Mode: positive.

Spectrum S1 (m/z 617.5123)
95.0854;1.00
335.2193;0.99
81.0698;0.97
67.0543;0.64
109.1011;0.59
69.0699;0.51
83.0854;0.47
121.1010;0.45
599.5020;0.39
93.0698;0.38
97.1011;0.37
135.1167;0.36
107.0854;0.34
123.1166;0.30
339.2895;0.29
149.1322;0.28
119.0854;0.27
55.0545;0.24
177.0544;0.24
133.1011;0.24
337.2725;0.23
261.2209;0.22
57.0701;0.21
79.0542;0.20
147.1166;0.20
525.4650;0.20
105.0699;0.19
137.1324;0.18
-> Tentative composition C39H69O5+. Observed at 9.3 min.
Annotated peaks: 55.0545: C4H7+; 57.0701: C4H9+; 67.0543: C5H7+; 69.0699: C5H9+; 79.0542: C6H7+; 81.0698: C6H9+; 83.0854: C6H11+; 93.0698: C7H9+; 95.0854: C7H11+; 97.1011: C7H13+; 105.0699: C8H9+; 107.0854: C8H11+; 109.1011: C8H13+; 119.0854: C9H11+; 123.1166: C9H15+; 133.1011: C10H13+; 135.1167: C10H15+; 137.1324: C10H17+; 147.1166: C11H15+; 149.1322: C11H17+; 177.0544: C10H9O3+; 261.2209: C18H29O+; 337.2725: C21H37O3+; 339.2895: C21H39O3+; 525.4650: C36H61O2+ (loss of C3H8O3); 599.5020: C39H67O4+ (loss of H2O)

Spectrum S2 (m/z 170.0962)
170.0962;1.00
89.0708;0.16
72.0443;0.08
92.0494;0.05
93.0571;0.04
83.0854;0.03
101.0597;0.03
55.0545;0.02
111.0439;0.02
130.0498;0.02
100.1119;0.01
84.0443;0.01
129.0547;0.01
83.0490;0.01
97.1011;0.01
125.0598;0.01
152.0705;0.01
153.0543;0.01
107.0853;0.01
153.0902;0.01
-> Composition C12H12N+; not identified further. Observed at 9.3 min.

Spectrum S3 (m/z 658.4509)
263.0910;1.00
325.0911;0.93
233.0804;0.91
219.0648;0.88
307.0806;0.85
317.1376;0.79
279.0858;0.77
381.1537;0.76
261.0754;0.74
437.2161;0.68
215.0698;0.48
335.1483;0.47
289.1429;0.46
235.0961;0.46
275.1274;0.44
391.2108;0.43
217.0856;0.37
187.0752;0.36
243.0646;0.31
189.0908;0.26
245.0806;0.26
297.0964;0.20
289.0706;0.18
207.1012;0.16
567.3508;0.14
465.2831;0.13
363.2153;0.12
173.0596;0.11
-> Tentative composition C35H64NO10+. Estimated probability 0.67. Observed at 9.3 min.
Annotated peaks: 173.0596: C11H9O2+; 187.0752: C12H11O2+; 189.0908: C12H13O2+; 207.1012: C12H15O3+; 215.0698: C13H11O3+; 217.0856: C13H13O3+; 219.0648: C12H11O4+; 233.0804: C13H13O4+; 235.0961: C13H15O4+; 243.0646: C14H11O4+; 245.0806: C14H13O4+; 261.0754: C14H13O5+; 263.0910: C14H15O5+; 275.1274: C16H19O4+; 279.0858: C14H15O6+; 289.0706: C15H13O6+; 289.1429: C17H21O4+; 297.0964: C14H17O7+; 307.0806: C15H15O7+; 317.1376: C18H21O5+; 325.0911: C15H17O8+; 335.1483: C18H23O6+

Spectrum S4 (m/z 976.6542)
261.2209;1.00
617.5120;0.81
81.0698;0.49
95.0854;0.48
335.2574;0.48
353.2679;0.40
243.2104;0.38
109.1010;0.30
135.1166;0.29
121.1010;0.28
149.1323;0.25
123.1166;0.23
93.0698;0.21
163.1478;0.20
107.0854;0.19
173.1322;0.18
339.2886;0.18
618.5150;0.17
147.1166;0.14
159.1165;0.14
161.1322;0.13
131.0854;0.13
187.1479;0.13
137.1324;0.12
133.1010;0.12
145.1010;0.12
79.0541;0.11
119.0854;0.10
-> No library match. Formula: undetermined. Fragments with one fitting formula: 173.1322 C13H17+, 163.1478 C12H19+, 161.1322 C12H17+, 159.1165 C12H15+, 149.1323 C11H17+, 147.1166 C11H15+, 145.1010 C11H13+, 137.1324 C10H17+, 135.1166 C10H15+, 133.1010 C10H13+, 131.0854 C10H11+, 123.1166 C9H15+, 119.0854 C9H11+, 109.1010 C8H13+, 107.0854 C8H11+, 95.0854 C7H11+, 93.0698 C7H9+, 81.0698 C6H9+, 79.0541 C6H7+. Observed at 9.4 min.

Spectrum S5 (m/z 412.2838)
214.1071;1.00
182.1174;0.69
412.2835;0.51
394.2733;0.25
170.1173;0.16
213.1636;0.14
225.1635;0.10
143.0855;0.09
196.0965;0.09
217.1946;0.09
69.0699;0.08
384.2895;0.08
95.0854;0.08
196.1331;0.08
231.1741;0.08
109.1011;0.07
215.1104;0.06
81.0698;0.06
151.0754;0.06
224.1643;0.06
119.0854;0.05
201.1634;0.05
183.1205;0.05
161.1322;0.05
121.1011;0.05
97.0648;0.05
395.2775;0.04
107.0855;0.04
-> Composition C26H38NO3+; not identified further. Likely class: Prenol lipids. Estimated probability 0.99. Observed at 9.4 min.
Annotated peaks: 69.0699: C5H9+; 81.0698: C6H9+; 95.0854: C7H11+; 97.0648: C6H9O+; 107.0855: C8H11+; 109.1011: C8H13+; 119.0854: C9H11+; 143.0855: C11H11+; 151.0754: C9H11O2+; 161.1322: C12H17+; 170.1173: C9H16NO2+; 182.1174: C10H16NO2+; 196.0965: C10H14NO3+; 196.1331: C11H18NO2+; 201.1634: C15H21+; 213.1636: C16H21+; 217.1946: C16H25+; 224.1643: C13H22NO2+; 225.1635: C17H21+; 231.1741: C16H23O+; 384.2895: C25H38NO2+ (loss of CO); 394.2733: C26H36NO2+ (loss of H2O); 412.2835: C26H38NO3+ (precursor)

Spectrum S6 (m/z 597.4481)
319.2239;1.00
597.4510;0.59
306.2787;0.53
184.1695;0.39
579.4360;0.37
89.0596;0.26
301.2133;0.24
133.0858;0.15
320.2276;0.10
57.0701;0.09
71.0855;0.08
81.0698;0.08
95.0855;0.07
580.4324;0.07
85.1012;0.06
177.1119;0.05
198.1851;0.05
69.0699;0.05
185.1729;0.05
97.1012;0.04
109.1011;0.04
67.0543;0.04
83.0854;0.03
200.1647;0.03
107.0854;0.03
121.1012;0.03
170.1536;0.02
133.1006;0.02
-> Tentative composition C36H62NaO5+. Estimated probability 0.66. Observed at 9.4 min.
Annotated peaks: 57.0701: C4H9+; 69.0699: C5H9+; 71.0855: C5H11+; 81.0698: C6H9+; 85.1012: C6H13+; 95.0855: C7H11+; 97.1012: C7H13+; 109.1011: C8H13+; 301.2133: C18H30NaO2+; 319.2239: C18H32NaO3+; 579.4360: C36H60NaO4+ (loss of H2O); 597.4510: C36H62NaO5+ (precursor)
Candidates for C36H62O5 [M+Na]+, with the chance of each: CCC=CCC=CCC(O)CCCCCCCCC(=O)OC(CC=CCC=CCC)CCCCCCCCC(=O)O 0.09; CCCCCC1OC1CC=CCCCCCCCC(=O)OC(=O)CCCCCCCC=CCC1OC1CCCCC (in silico) 0.07; CCC=CCCC(O)CC=CCCCCCCCC(=O)OC(CC=CCCCCCCCC(=O)O)CCC=CCC 0.03; not listed 0.81

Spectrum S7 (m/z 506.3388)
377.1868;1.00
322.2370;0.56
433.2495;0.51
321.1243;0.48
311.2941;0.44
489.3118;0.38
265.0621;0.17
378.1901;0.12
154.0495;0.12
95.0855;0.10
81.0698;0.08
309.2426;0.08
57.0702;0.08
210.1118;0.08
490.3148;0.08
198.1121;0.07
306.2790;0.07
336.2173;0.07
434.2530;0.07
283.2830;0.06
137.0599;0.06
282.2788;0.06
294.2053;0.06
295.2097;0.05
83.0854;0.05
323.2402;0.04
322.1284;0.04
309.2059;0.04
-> Tentative composition C29H49NO4P+. Estimated probability 0.51. Observed at 9.4 min.
Annotated peaks: 57.0702: C4H9+; 81.0698: C6H9+; 83.0854: C6H11+; 95.0855: C7H11+; 265.0621: C13H14O4P+; 282.2788: C18H36NO+; 306.2790: C20H36NO+; 321.1243: C17H22O4P+; 377.1868: C21H30O4P+; 433.2495: C25H38O4P+ (loss of C4H11N); 489.3118: C29H46O4P+ (loss of NH3)

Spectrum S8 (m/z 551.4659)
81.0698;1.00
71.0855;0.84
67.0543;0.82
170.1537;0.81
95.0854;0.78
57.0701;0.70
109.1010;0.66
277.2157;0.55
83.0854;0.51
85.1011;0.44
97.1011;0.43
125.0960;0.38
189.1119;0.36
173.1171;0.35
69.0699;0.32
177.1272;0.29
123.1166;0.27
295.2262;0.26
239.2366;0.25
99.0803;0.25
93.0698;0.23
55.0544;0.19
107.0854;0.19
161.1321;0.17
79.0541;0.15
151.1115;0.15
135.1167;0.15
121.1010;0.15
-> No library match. Ranked ion formulas (unconfirmed): C34H63O5+ (94% of fragment height). Assuming C34H63O5+: assigned ions: 295.2262 C18H31O3+, 277.2157 C18H29O2+, 239.2366 C16H31O+, 189.1119 C9H17O4+, 177.1272 C12H17O+, 173.1171 C9H17O3+, 161.1321 C12H17+, 151.1115 C10H15O+, 135.1167 C10H15+, 125.0960 C8H13O+, 123.1166 C9H15+, 109.1010 C8H13+, 107.0854 C8H11+, 99.0803 C6H11O+, 97.1011 C7H13+, 95.0854 C7H11+, 93.0698 C7H9+, 85.1011 C6H13+, 83.0854 C6H11+, 81.0698 C6H9+, 79.0541 C6H7+, 71.0855 C5H11+, 69.0699 C5H9+, 67.0543 C5H7+, 57.0701 C4H9+, 55.0544 C4H7+. Observed at 9.3 min.

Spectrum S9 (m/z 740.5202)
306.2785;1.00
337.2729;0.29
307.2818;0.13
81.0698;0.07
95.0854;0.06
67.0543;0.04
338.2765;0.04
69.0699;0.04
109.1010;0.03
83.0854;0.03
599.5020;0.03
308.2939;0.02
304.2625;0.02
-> Ion C41H75NO8P+, likely [M+H]+ of C41H74NO8P; structure open. Likely class: Glycerophospholipids. Estimated probability 0.97. Observed at 9.3 min.
Annotated peaks: 67.0543: C5H7+; 81.0698: C6H9+; 95.0854: C7H11+; 306.2785: C20H36NO+; 337.2729: C21H37O3+
Candidates for C41H74NO8P [M+H]+, with the chance of each: LNAPE 18:2/N-18:2, CCCCCC=CCC=CCCCCCCCC(=O)NCCOP(=O)(O)OCC(O)COC(=O)CCCCCCCC=CCC=CCCCCC 0.30; not listed 0.70

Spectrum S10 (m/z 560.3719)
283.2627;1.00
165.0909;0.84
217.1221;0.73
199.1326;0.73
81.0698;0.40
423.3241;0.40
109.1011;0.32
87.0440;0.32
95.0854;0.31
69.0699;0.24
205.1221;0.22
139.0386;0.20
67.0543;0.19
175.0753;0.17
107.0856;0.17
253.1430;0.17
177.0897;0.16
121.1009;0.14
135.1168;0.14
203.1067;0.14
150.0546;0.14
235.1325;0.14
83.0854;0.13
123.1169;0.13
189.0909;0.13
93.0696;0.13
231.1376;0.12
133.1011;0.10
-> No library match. Ranked ion formulas (unconfirmed): C36H50NO4+ (96% of fragment height). Assuming C36H50NO4+: fragments: 423.3241 C29H43O2+, 283.2627 C18H35O2+, 253.1430 C14H21O4+, 235.1325 C14H19O3+, 231.1376 C15H19O2+, 217.1221 C14H17O2+, 205.1221 C13H17O2+, 203.1067 C13H15O2+, 199.1326 C11H19O3+, 189.0909 C12H13O2+, 175.0753 C11H11O2+, 165.0909 C10H13O2+, 150.0546 C8H8NO2+, 139.0386 C7H7O3+, 135.1168 C10H15+, 133.1011 C10H13+, 123.1169 C9H15+, 109.1011 C8H13+, 107.0856 C8H11+, 95.0854 C7H11+, 93.0696 C7H9+, 87.0440 C4H7O2+, 83.0854 C6H11+, 81.0698 C6H9+, 69.0699 C5H9+, 67.0543 C5H7+. Observed at 9.5 min.

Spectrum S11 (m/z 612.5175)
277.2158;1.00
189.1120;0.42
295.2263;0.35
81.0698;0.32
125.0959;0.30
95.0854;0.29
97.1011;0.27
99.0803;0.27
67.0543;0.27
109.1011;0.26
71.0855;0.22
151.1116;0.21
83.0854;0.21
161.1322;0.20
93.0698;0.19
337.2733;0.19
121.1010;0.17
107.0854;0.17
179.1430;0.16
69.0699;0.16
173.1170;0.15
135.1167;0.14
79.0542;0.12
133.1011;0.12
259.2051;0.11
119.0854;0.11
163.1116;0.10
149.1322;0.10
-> Ion C36H70NO6+, likely [M+NH4]+ of C36H66O6; structure open. A better scan would help confirm this. Estimated probability 0.77. Observed at 9.3 min.
Annotated peaks: 67.0543: C5H7+; 69.0699: C5H9+; 71.0855: C5H11+; 79.0542: C6H7+; 81.0698: C6H9+; 83.0854: C6H11+; 93.0698: C7H9+; 95.0854: C7H11+; 97.1011: C7H13+; 99.0803: C6H11O+; 107.0854: C8H11+; 109.1011: C8H13+; 119.0854: C9H11+; 125.0959: C8H13O+; 133.1011: C10H13+; 135.1167: C10H15+; 149.1322: C11H17+; 151.1116: C10H15O+; 161.1322: C12H17+; 163.1116: C11H15O+; 173.1170: C9H17O3+; 179.1430: C12H19O+; 189.1120: C9H17O4+; 259.2051: C18H27O+; 277.2158: C18H29O2+; 295.2263: C18H31O3+; 337.2733: C21H37O3+

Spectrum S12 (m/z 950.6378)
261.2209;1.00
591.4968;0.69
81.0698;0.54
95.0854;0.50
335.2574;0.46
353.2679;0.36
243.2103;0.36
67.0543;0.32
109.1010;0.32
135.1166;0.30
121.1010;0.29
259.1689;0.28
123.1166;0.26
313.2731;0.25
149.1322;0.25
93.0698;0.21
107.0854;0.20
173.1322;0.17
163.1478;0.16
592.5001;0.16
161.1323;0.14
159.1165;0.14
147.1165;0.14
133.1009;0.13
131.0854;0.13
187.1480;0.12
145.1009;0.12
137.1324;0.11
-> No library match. Formula: undetermined. Fragments with one fitting formula: 173.1322 C13H17+, 163.1478 C12H19+, 161.1323 C12H17+, 159.1165 C12H15+, 149.1322 C11H17+, 147.1165 C11H15+, 145.1009 C11H13+, 137.1324 C10H17+, 135.1166 C10H15+, 133.1009 C10H13+, 131.0854 C10H11+, 123.1166 C9H15+, 109.1010 C8H13+, 107.0854 C8H11+, 95.0854 C7H11+, 93.0698 C7H9+, 81.0698 C6H9+, 67.0543 C5H7+. Observed at 9.4 min.

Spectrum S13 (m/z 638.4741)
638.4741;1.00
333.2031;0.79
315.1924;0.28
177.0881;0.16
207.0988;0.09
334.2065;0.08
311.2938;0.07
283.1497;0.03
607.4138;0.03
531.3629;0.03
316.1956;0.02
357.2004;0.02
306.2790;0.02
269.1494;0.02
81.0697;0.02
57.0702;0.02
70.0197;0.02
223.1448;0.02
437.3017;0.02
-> Tentative composition C38H65NNaO5+. Another ion of the same compound would help confirm this. Estimated probability 0.55. Observed at 9.3 min.
Annotated peaks: 177.0881: C9H14NaO2+; 207.0988: C10H16NaO3+; 311.2938: C20H39O2+; 315.1924: C18H28NaO3+; 333.2031: C18H30NaO4+; 638.4741: C38H65NNaO5+ (precursor)

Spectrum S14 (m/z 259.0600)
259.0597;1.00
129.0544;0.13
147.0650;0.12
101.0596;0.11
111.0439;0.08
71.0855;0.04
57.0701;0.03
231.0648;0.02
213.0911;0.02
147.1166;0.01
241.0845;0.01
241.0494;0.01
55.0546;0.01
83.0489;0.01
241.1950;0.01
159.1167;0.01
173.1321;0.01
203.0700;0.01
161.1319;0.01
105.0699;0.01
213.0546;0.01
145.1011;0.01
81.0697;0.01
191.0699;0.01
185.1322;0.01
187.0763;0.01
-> Tentative composition C14H11O5+. Observed at 9.5 min.

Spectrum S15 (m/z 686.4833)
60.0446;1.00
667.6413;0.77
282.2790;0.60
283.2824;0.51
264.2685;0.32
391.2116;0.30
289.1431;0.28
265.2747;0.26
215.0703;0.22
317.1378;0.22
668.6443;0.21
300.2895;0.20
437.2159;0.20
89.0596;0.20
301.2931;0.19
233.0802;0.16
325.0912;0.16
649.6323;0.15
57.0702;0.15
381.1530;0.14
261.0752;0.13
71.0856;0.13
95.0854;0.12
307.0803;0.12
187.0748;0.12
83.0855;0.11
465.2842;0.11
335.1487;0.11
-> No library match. Formula: undetermined. Fragments with one fitting formula: 95.0854 C7H11+, 89.0596 C4H9O2+, 83.0855 C6H11+, 71.0856 C5H11+, 60.0446 C2H6NO+, 57.0702 C4H9+. Observed at 9.3 min.

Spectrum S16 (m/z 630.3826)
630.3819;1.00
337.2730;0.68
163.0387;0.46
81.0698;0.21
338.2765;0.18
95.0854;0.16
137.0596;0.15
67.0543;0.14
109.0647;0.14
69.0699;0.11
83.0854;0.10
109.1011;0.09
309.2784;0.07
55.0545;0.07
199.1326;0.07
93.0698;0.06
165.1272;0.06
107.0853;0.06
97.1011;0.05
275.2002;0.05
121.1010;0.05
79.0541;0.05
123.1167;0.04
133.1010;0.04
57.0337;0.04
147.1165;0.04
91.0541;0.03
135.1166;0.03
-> Ion C31H53N5NaO7+, likely [M+Na]+ of C31H53N5O7; structure open. Likely class: Peptidomimetics. Another ion of the same compound would help confirm this. Estimated probability 0.85. Observed at 9.5 min.
Annotated peaks: 55.0545: C4H7+; 57.0337: C3H5O+; 67.0543: C5H7+; 69.0699: C5H9+; 79.0541: C6H7+; 81.0698: C6H9+; 83.0854: C6H11+; 91.0541: C7H7+; 93.0698: C7H9+; 95.0854: C7H11+; 97.1011: C7H13+; 107.0853: C8H11+; 109.0647: C7H9O+; 109.1011: C8H13+; 123.1167: C9H15+; 133.1010: C10H13+; 135.1166: C10H15+; 137.0596: C8H9O2+; 147.1165: C11H15+; 163.0387: C9H7O3+; 165.1272: C11H17O+; 199.1326: C11H19O3+; 275.2002: C18H27O2+; 309.2784: C20H37O2+; 337.2730: C21H37O3+; 630.3819: C31H53N5NaO7+ (precursor)

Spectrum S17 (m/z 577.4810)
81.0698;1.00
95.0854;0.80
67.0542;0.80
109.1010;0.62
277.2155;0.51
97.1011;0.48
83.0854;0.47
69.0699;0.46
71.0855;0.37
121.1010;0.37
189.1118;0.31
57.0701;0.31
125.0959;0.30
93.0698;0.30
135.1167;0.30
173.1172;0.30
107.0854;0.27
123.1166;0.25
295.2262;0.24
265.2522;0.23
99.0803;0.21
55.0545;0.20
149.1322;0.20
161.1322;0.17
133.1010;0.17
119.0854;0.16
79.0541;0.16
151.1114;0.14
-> Tentative composition C36H65O5+. Estimated probability 0.56. Observed at 9.3 min.
Annotated peaks: 55.0545: C4H7+; 57.0701: C4H9+; 67.0542: C5H7+; 69.0699: C5H9+; 71.0855: C5H11+; 79.0541: C6H7+; 81.0698: C6H9+; 83.0854: C6H11+; 93.0698: C7H9+; 95.0854: C7H11+; 97.1011: C7H13+; 99.0803: C6H11O+; 107.0854: C8H11+; 109.1010: C8H13+; 119.0854: C9H11+; 123.1166: C9H15+; 125.0959: C8H13O+; 133.1010: C10H13+; 135.1167: C10H15+; 149.1322: C11H17+; 151.1114: C10H15O+; 161.1322: C12H17+; 173.1172: C9H17O3+; 189.1118: C9H17O4+; 265.2522: C18H33O+; 277.2155: C18H29O2+; 295.2262: C18H31O3+

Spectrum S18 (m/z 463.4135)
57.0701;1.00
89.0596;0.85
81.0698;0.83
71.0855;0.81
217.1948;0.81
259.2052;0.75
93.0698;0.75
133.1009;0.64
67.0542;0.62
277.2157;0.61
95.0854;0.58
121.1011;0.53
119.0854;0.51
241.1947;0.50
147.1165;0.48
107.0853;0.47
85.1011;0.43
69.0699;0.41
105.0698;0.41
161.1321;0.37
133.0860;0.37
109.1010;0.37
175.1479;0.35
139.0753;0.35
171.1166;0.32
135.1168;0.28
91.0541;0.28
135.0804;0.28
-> Tentative composition C30H55O3+. Estimated probability 0.63. Observed at 9.5 min.
Annotated peaks: 57.0701: C4H9+; 67.0542: C5H7+; 69.0699: C5H9+; 71.0855: C5H11+; 81.0698: C6H9+; 85.1011: C6H13+; 91.0541: C7H7+; 93.0698: C7H9+; 95.0854: C7H11+; 105.0698: C8H9+; 107.0853: C8H11+; 109.1010: C8H13+; 119.0854: C9H11+; 133.1009: C10H13+; 135.0804: C9H11O+; 135.1168: C10H15+; 139.0753: C8H11O2+; 147.1165: C11H15+; 161.1321: C12H17+; 171.1166: C13H15+; 175.1479: C13H19+; 217.1948: C16H25+; 241.1947: C18H25+; 277.2157: C18H29O2+

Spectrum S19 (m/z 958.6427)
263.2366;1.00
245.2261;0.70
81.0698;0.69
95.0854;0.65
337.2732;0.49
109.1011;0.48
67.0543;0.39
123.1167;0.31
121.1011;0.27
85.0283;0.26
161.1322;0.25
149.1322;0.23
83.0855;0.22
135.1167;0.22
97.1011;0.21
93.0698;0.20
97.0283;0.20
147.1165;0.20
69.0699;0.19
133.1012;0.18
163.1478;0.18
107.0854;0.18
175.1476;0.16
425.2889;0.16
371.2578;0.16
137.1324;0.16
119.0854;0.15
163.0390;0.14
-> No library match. Formula: undetermined. Fragments with one fitting formula: 163.1478 C12H19+, 161.1322 C12H17+, 149.1322 C11H17+, 147.1165 C11H15+, 137.1324 C10H17+, 135.1167 C10H15+, 133.1012 C10H13+, 123.1167 C9H15+, 119.0854 C9H11+, 109.1011 C8H13+, 107.0854 C8H11+, 97.1011 C7H13+, 97.0283 C5H5O2+, 95.0854 C7H11+, 93.0698 C7H9+, 85.0283 C4H5O2+, 83.0855 C6H11+, 81.0698 C6H9+, 69.0699 C5H9+, 67.0543 C5H7+. Observed at 9.3 min.

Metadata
Species: Alternaria
Mass spectrometer: Q Exactive
Material: fungal culture extract
Time: 3 weeks
Extract: ethyl acetate
Method: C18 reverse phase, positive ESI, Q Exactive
Project: Chemical and Genetic Fungal Diversity
Tags: LCMS, ALTERNARIA
